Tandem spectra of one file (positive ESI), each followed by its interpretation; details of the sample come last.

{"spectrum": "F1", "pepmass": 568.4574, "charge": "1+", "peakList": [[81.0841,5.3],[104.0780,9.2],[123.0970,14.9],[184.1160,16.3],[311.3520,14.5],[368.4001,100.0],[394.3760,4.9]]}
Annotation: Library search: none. Tentative formulas, best first: C33H62NO6+ (score 0.13, explains 29%). Eluted at 23.7 min.

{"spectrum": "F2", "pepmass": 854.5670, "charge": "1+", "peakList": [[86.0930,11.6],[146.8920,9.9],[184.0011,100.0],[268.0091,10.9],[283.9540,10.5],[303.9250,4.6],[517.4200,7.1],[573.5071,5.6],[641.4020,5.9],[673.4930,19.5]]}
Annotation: Best ion formula, uncertain: C48H82NNaO8P+. A better scan would help confirm this. Eluted at 23.7 min.

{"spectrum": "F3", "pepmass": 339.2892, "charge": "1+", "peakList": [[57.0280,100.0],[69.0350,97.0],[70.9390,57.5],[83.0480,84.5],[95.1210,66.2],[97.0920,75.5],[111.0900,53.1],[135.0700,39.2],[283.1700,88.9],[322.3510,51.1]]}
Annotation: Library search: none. No confident formula. Eluted at 23.7 min.

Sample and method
Sample origin: Homo sapiens
Instrument: Orbitrap Eclipse
Method: MS/MS in quadrupole linear ion trap
Material: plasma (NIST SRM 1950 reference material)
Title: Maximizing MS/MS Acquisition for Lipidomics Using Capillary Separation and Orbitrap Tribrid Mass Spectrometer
Tags: lipidomics, nanoLC, tribrid instrument
MassIVE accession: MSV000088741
